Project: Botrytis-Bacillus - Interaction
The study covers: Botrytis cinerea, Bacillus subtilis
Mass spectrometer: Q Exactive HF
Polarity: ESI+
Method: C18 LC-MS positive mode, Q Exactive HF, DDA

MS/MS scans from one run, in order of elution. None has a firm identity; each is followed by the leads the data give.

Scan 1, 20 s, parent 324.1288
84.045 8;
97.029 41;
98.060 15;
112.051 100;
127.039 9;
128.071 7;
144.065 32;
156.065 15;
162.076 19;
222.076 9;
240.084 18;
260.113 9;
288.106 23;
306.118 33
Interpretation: C12H22NO9+; most likely C12H21NO9 as [M+H]+. No structure assigned.

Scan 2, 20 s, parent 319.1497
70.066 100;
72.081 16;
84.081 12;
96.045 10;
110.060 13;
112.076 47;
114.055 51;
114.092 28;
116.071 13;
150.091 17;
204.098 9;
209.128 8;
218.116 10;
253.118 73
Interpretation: Ion formula probably C13H23N2O7+. Another ion of the same compound would help confirm this. Estimated probability 0.83.
Annotated peaks: 253.118 C12H17N2O4+ (loss of CH6O3); 150.091 C9H12NO+; 116.071 C5H10NO2+; 114.092 C6H12NO+; 114.055 C5H8NO2+; 112.076 C6H10NO+; 110.060 C6H8NO+; 96.045 C5H6NO+; 84.081 C5H10N+; 72.081 C4H10N+; 70.066 C4H8N+

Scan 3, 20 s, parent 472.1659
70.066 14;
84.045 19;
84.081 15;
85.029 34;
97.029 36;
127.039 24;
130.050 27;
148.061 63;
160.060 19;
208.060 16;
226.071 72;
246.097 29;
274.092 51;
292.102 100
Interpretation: C17H30NO14+; most likely C17H29NO14 as [M+H]+. No structure assigned. Estimated probability 0.98.
Annotated peaks: 246.097 C10H16NO6+; 226.071 C10H12NO5+; 208.060 C10H10NO4+; 160.060 C6H10NO4+; 148.061 C5H10NO4+; 130.050 C5H8NO3+; 127.039 C6H7O3+; 97.029 C5H5O2+; 85.029 C4H5O2+; 84.081 C5H10N+; 84.045 C4H6NO+; 70.066 C4H8N+

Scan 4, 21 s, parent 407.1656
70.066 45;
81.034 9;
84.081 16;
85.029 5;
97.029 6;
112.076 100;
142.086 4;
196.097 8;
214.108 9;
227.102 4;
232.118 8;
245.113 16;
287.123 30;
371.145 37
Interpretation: C16H27N2O10+; most likely C16H26N2O10 as [M+H]+. No structure assigned. Estimated probability 0.76.
Annotated peaks: 371.145 C16H23N2O8+ (loss of 2 H2O); 245.113 C10H17N2O5+; 232.118 C10H18NO5+; 227.102 C10H15N2O4+; 214.108 C10H16NO4+; 196.097 C10H14NO3+; 112.076 C6H10NO+; 97.029 C5H5O2+; 85.029 C4H5O2+; 84.081 C5H10N+; 81.034 C5H5O+; 70.066 C4H8N+
Structure candidates for C16H26N2O10 [M+H]+, most likely first: 0.10 O=C(O)CCC(NC(=O)C1CCCN1CC1(O)OC(CO)C(O)C1O)C(=O)O (in silico); 0.06 O=C(O)CCC(NC(=O)C1CCCN1CC(=O)C(O)C(O)C(O)CO)C(=O)O (in silico); 0.84 other

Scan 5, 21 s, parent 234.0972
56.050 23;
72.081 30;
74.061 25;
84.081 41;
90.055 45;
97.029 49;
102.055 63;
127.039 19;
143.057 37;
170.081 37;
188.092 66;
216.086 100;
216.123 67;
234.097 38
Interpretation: The ion is C9H16NO6+. Estimated probability 1.00.
Annotated peaks: 234.097 C9H16NO6+ (precursor); 188.092 C8H14NO4+ (loss of CH2O2); 170.081 C8H12NO3+ (loss of CH2O2 + H2O); 127.039 C6H7O3+; 102.055 C4H8NO2+; 97.029 C5H5O2+; 90.055 C3H8NO2+; 84.081 C5H10N+; 74.061 C3H8NO+; 72.081 C4H10N+; 56.050 C3H6N+

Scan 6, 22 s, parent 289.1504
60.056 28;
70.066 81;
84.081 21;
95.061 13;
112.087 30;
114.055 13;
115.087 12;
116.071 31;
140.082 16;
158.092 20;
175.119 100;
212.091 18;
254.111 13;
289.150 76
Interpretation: Ion formula probably C11H21N4O5+. Likely class: Carboxylic acids and derivatives. Estimated probability 0.69.
Annotated peaks: 289.150 C11H21N4O5+ (precursor); 212.091 C8H12N4O3+•; 175.119 C6H15N4O2+; 158.092 C6H12N3O2+; 140.082 C6H10N3O+; 116.071 C5H10NO2+; 115.087 C5H11N2O+; 114.055 C5H8NO2+; 112.087 C5H10N3+; 95.061 C5H7N2+; 84.081 C5H10N+; 70.066 C4H8N+

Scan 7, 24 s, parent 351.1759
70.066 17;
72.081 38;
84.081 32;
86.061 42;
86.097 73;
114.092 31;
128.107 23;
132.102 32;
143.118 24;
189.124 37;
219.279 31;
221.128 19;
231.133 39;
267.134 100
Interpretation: C14H27N2O8+; most likely C14H26N2O8 as [M+H]+. No structure assigned. Likely class: Carboxylic acids and derivatives. A better scan would help confirm this. Estimated probability 0.89.
Annotated peaks: 267.134 C13H19N2O4+ (loss of CH8O4); 221.128 C12H17N2O2+; 189.124 C8H17N2O3+; 143.118 C7H15N2O+; 132.102 C6H14NO2+; 128.107 C7H14NO+; 114.092 C6H12NO+; 86.097 C5H12N+; 86.061 C4H8NO+; 84.081 C5H10N+; 72.081 C4H10N+; 70.066 C4H8N+

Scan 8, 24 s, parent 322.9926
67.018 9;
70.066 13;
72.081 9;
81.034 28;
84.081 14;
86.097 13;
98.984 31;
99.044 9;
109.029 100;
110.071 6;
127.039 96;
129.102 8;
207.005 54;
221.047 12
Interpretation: Low-mass fragments fit 109.029 C6H5O2+, 99.044 C5H7O2+, 86.097 C5H12N+, 84.081 C5H10N+, 81.034 C5H5O+, 72.081 C4H10N+, 70.066 C4H8N+, 67.018 C4H3O+. No confident formula. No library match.

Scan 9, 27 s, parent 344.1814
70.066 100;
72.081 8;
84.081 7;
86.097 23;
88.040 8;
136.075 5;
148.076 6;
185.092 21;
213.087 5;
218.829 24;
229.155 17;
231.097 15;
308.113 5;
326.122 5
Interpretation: [M+H]+ of C15H25N3O6; a weak lead is Asp-Pro-Ile, CCC(C)C(NC(=O)C1CCCN1C(=O)C(N)CC(=O)O)C(=O)O or something close to it. Estimated probability 0.52.
Annotated peaks: 229.155 C11H21N2O3+; 213.087 C9H13N2O4+; 185.092 C8H13N2O3+; 148.076 C9H10NO+; 136.075 C8H10NO+; 88.040 C3H6NO2+; 86.097 C5H12N+; 84.081 C5H10N+; 72.081 C4H10N+; 70.066 C4H8N+
Structure candidates for C15H25N3O6 [M+H]+, most likely first: 0.24 Asp-Pro-Ile, CCC(C)C(NC(=O)C1CCCN1C(=O)C(N)CC(=O)O)C(=O)O; 0.16 Asp-Pro-Leu, CC(C)CC(NC(=O)C1CCCN1C(=O)C(N)CC(=O)O)C(=O)O; 0.60 other

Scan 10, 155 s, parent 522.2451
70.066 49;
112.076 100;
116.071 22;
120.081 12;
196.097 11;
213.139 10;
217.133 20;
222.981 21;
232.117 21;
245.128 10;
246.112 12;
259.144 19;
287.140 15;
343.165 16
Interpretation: C25H36N3O9+; most likely C25H35N3O9 as [M+H]+. No structure assigned. Estimated probability 0.85.
Annotated peaks: 343.165 C19H23N2O4+; 287.140 C16H19N2O3+; 259.144 C15H19N2O2+; 245.128 C14H17N2O2+; 217.133 C13H17N2O+; 213.139 C14H17N2+; 196.097 C10H14NO3+; 120.081 C8H10N+; 116.071 C5H10NO2+; 112.076 C6H10NO+; 70.066 C4H8N+
Structure candidates for C25H35N3O9 [M+H]+, most likely first: 0.22 O=C(CN1CCCC1C(=O)NC(Cc1ccccc1)C(=O)N1CCCC1C(=O)O)C(O)C(O)C(O)CO (in silico); 0.78 other

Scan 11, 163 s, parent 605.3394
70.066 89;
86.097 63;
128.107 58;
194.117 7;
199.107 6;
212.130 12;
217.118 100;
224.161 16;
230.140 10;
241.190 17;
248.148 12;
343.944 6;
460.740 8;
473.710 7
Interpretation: Low-mass fragments fit 128.107 C7H14NO+, 86.097 C5H12N+, 70.066 C4H8N+. Commonly read as 86.097 (leucine or isoleucine immonium), 70.066 (proline immonium), though other structures fit. No confident formula. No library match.

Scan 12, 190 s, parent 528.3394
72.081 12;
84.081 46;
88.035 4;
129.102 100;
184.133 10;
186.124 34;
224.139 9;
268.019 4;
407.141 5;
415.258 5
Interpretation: Low-mass fragments fit 129.102 C6H13N2O+, 84.081 C5H10N+, 72.081 C4H10N+. Commonly read as 84.081 (lysine or pipecolate immonium), though other structures fit. No confident formula. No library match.

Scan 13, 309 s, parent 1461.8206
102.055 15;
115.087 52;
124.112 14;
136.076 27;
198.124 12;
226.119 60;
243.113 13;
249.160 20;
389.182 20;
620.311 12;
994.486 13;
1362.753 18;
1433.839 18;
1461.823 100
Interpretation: C73H113N12O19+; most likely C73H112N12O19 as [M+H]+. No structure assigned. Likely class: Peptidomimetics. Estimated probability 0.87.
Annotated peaks: 1461.823 C73H113N12O19+ (precursor); 1362.753 C72H102N10O16+•; 249.160 C14H21N2O2+; 243.113 C14H15N2O2+; 226.119 C10H16N3O3+; 198.124 C9H16N3O2+; 136.076 C8H10NO+; 124.112 C8H14N+; 115.087 C5H11N2O+; 102.055 C4H8NO2+

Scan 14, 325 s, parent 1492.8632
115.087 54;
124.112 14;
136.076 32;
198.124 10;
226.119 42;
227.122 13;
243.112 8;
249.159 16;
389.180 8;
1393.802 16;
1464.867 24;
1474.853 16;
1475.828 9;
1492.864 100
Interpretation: Ion formula probably C74H118N13O19+. Another ion of the same compound would help confirm this. Estimated probability 0.79.
Annotated peaks: 1492.864 C74H118N13O19+ (precursor); 1393.802 C69H109N12O18+ (loss of C5H9NO); 249.159 C12H19N5O+•; 243.112 C14H15N2O2+; 226.119 C10H16N3O3+; 198.124 C9H16N3O2+; 136.076 C8H10NO+; 124.112 C8H14N+; 115.087 C5H11N2O+

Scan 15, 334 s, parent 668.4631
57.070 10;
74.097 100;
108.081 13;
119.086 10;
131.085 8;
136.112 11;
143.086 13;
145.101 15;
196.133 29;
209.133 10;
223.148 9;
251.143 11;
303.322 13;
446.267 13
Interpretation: Low-mass fragments fit 145.101 C11H13+, 143.086 C11H11+, 136.112 C9H14N+, 131.085 C10H11+, 119.086 C9H11+, 108.081 C7H10N+, 74.097 C4H12N+, 57.070 C4H9+. Ranked ion formulas (unconfirmed): C39H62N3O6+, score 0.21. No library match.

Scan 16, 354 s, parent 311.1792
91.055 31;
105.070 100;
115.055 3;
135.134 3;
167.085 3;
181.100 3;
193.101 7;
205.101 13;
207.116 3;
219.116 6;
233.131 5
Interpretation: Ranked ion formulas (unconfirmed): C24H23+, score 0.86. Assuming C24H23+: peaks explained: 205.101 C16H13+, 193.101 C15H13+, 105.070 C8H9+, 91.055 C7H7+. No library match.

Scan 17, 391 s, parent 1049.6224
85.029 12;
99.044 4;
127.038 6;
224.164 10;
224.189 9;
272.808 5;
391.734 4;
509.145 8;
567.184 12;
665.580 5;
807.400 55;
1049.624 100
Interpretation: Low-mass fragments fit 99.044 C5H7O2+, 85.029 C4H5O2+. No confident formula. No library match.

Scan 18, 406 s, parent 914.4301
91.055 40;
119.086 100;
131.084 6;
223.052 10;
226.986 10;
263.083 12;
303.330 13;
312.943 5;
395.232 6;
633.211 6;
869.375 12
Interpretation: Neutral losses: C2H7N to 869.375. Low-mass fragments fit 119.086 C9H11+, 91.055 C7H7+. Commonly read as 91.055 (benzyl or tropylium), though other structures fit. No confident formula. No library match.

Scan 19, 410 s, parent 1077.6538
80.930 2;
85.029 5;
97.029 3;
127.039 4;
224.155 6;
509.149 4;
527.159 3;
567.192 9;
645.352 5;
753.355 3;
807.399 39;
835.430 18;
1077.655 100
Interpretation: Low-mass fragments fit 127.039 C6H7O3+, 97.029 C5H5O2+. No confident formula. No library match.

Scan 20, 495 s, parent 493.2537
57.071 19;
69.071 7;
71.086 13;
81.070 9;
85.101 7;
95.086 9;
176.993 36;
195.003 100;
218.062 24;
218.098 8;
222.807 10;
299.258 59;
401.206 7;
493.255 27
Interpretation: Likely the lipid LPG 15:0 (C21H43O9P, [M+Na]+). Estimated probability 0.88.
Annotated peaks: 493.255 C21H43NaO9P+ (precursor); 401.206 C18H35NaO6P+ (loss of C3H8O3); 299.258 C18H35O3+; 195.003 C3H9NaO6P+; 176.993 C3H7NaO5P+; 95.086 C7H11+; 85.101 C6H13+; 81.070 C6H9+; 71.086 C5H11+; 69.071 C5H9+; 57.071 C4H9+

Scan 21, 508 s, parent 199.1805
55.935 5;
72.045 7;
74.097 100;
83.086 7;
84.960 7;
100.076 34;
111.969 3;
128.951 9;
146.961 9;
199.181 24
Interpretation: C11H23N2O+; most likely C11H22N2O as [M+H]+. No structure assigned. A better scan would help confirm this. Estimated probability 0.90.
Annotated peaks: 199.181 C11H23N2O+ (precursor); 100.076 C5H10NO+ (loss of C6H13N); 83.086 C6H11+; 74.097 C4H12N+; 72.045 C3H6NO+
Structure candidates for C11H22N2O [M+H]+, most likely first: 0.31 3-cyclohexyl-1,1-diethylurea, CCN(CC)C(=O)NC1CCCCC1; 0.69 other
